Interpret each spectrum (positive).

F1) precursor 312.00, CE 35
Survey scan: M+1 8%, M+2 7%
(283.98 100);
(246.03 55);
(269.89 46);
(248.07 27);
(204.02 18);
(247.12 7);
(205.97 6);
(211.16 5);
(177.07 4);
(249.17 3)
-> Likely inorganic or metal-containing ion. This scan alone may not settle the call. (p = 0.78). RT 66 s.

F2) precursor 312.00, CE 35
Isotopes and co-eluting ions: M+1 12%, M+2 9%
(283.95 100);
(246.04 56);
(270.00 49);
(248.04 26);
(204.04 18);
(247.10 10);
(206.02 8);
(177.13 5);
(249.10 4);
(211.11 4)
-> Likely inorganic or metal-containing ion. This scan alone may not settle the call. (p = 0.78). RT 43 s.

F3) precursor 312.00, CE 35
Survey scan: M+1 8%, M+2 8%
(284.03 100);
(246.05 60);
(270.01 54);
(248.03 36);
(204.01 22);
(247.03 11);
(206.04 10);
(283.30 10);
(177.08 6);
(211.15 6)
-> Likely inorganic or metal-containing ion. This scan alone may not settle the call. (p = 0.78). RT 55 s.

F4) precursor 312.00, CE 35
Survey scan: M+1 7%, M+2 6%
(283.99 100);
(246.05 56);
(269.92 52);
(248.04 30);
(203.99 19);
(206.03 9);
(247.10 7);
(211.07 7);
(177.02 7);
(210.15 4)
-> Likely inorganic or metal-containing ion. This scan alone may not settle the call. (p = 0.78). RT 61 s.

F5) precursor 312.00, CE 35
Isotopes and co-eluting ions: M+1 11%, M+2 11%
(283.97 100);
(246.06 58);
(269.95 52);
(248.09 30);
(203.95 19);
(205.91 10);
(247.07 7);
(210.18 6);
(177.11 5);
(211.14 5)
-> Likely inorganic or metal-containing ion. This scan alone may not settle the call. (p = 0.78). RT 34 s.

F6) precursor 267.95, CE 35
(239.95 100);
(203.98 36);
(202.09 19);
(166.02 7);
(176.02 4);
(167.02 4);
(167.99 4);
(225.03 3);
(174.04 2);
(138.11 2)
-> Likely inorganic or metal-containing ion. This scan alone may not settle the call. (p = 0.78). RT 58 s.

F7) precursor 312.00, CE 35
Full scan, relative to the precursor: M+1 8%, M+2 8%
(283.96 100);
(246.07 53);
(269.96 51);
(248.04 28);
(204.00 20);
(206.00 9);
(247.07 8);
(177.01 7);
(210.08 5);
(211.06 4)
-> Likely inorganic or metal-containing ion. This scan alone may not settle the call. (p = 0.78). RT 46 s.

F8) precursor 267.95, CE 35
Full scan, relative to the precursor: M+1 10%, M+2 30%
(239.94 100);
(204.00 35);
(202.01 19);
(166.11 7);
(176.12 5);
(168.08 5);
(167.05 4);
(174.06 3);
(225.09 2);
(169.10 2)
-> Likely inorganic or metal-containing ion. This scan alone may not settle the call. (p = 0.78). RT 38 s.

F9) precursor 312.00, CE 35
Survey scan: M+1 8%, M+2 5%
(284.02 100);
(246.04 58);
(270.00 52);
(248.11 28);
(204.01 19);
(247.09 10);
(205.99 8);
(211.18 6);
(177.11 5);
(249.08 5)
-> Likely inorganic or metal-containing ion. This scan alone may not settle the call. (p = 0.78). RT 56 s.

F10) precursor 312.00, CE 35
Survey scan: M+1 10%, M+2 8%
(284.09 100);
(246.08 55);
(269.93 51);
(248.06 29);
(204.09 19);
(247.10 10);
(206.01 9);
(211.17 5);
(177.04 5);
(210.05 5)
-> Likely inorganic or metal-containing ion. This scan alone may not settle the call. (p = 0.78). RT 40 s.

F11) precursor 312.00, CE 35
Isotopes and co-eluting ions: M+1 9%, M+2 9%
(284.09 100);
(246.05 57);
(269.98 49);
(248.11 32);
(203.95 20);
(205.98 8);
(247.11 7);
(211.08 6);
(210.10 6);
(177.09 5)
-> Likely inorganic or metal-containing ion. This scan alone may not settle the call. (p = 0.78). RT 50 s.

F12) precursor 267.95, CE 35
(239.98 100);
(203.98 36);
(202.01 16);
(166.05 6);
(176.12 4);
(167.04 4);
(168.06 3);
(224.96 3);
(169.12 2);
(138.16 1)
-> Likely inorganic or metal-containing ion. This scan alone may not settle the call. (p = 0.78). RT 53 s.

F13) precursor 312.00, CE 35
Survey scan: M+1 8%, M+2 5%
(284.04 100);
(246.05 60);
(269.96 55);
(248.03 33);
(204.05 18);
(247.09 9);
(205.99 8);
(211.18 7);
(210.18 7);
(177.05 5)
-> Likely inorganic or metal-containing ion. This scan alone may not settle the call. (p = 0.78). RT 51 s.

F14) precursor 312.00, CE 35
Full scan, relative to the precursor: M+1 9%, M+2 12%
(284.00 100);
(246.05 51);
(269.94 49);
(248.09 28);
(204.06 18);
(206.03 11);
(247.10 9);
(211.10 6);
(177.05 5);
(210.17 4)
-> Likely inorganic or metal-containing ion. This scan alone may not settle the call. (p = 0.78). RT 36 s.

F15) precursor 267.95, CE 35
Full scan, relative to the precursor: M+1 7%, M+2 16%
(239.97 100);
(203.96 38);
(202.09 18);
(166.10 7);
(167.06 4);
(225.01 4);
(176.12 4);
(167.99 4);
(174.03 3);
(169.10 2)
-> Likely inorganic or metal-containing ion. This scan alone may not settle the call. (p = 0.78). RT 47 s.

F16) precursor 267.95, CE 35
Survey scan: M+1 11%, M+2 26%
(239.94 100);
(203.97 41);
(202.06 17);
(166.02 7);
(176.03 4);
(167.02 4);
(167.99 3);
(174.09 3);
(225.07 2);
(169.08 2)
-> Likely inorganic or metal-containing ion. This scan alone may not settle the call. (p = 0.78). RT 40 s.

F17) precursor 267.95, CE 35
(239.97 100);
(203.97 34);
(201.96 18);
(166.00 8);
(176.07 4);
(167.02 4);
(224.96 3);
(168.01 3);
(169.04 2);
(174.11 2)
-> Likely inorganic or metal-containing ion. (p = 0.80). RT 43 s.

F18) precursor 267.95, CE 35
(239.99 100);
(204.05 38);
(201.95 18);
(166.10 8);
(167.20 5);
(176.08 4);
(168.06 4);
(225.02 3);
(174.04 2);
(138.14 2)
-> Likely inorganic or metal-containing ion. This scan alone may not settle the call. (p = 0.78). RT 52 s.

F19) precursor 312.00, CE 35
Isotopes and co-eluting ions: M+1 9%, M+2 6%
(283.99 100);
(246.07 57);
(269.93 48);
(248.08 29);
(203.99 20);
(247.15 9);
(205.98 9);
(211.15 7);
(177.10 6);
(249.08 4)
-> Likely inorganic or metal-containing ion. This scan alone may not settle the call. (p = 0.78). RT 48 s.

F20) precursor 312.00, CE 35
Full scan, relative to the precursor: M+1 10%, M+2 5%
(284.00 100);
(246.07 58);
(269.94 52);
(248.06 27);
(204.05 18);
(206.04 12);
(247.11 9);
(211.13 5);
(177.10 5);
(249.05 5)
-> Likely inorganic or metal-containing ion. This scan alone may not settle the call. (p = 0.78). RT 41 s.

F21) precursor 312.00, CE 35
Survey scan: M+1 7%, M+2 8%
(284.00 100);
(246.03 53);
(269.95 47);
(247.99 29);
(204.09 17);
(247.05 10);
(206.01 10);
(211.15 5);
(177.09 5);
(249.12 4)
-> Likely inorganic or metal-containing ion. This scan alone may not settle the call. (p = 0.78). RT 60 s.

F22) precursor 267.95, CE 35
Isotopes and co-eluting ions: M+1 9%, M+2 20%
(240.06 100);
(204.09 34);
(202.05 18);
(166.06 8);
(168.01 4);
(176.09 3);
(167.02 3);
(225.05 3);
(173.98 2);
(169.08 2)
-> Likely inorganic or metal-containing ion. This scan alone may not settle the call. (p = 0.78). RT 37 s.

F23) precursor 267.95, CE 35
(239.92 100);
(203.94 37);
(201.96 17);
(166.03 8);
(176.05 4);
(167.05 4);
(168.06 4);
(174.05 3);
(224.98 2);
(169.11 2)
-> Likely inorganic or metal-containing ion. (p = 0.80). RT 55 s.

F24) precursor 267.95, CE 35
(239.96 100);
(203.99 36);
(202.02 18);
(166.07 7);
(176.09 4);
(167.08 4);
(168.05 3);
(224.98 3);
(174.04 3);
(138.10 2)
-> Likely inorganic or metal-containing ion. This scan alone may not settle the call. (p = 0.78). RT 50 s.

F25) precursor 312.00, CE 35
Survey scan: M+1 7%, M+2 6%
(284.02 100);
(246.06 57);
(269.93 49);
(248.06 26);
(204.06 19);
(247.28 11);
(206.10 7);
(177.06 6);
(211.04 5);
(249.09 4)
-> Likely inorganic or metal-containing ion. This scan alone may not settle the call. (p = 0.78). RT 65 s.

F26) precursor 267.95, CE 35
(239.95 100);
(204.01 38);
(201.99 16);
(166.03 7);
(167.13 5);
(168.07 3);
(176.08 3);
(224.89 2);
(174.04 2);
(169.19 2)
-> Likely inorganic or metal-containing ion. This scan alone may not settle the call. (p = 0.78). RT 66 s.

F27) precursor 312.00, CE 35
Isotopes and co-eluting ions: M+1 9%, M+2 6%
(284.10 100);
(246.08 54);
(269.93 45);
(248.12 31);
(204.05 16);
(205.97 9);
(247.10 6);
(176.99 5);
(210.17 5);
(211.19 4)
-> Likely inorganic or metal-containing ion. This scan alone may not settle the call. (p = 0.78). RT 45 s.

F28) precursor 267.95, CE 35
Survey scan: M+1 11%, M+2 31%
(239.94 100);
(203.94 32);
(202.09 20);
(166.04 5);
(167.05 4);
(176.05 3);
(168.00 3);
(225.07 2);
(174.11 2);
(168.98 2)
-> Likely inorganic or metal-containing ion. (p = 0.80). RT 48 s.

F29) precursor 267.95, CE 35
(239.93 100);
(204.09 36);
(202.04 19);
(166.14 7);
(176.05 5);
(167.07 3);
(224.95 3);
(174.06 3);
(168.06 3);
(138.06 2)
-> Likely inorganic or metal-containing ion. This scan alone may not settle the call. (p = 0.78). RT 45 s.

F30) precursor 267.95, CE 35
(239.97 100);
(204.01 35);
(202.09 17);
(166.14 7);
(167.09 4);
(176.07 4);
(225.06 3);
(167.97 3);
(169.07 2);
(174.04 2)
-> Likely inorganic or metal-containing ion. This scan alone may not settle the call. (p = 0.77). RT 35 s.

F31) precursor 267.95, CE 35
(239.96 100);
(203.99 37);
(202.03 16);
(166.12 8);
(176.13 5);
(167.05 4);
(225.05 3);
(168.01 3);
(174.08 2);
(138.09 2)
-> Likely inorganic or metal-containing ion. This scan alone may not settle the call. (p = 0.77). RT 60 s.

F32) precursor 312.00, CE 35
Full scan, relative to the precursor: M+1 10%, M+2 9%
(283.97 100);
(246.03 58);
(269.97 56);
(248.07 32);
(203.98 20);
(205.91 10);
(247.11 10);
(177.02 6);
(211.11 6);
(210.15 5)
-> Likely inorganic or metal-containing ion. This scan alone may not settle the call. (p = 0.78). RT 53 s.

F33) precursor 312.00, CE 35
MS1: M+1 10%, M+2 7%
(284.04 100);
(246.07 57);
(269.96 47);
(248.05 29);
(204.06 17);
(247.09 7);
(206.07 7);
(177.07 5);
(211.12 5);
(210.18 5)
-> Likely inorganic or metal-containing ion. This scan alone may not settle the call. (p = 0.78). RT 58 s.

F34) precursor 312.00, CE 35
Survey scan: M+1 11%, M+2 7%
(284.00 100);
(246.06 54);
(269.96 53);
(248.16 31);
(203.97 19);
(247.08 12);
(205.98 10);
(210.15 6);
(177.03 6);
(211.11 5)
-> Likely inorganic or metal-containing ion. This scan alone may not settle the call. (p = 0.78). RT 38 s.

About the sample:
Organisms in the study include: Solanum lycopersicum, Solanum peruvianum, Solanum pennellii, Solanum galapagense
Mass spectrometer: LTQ-FT (Thermo Fisher Scientific)
Sample: tissue: fruit; cultivar: Furikoma; organism: Solanum lycopersicum
Study: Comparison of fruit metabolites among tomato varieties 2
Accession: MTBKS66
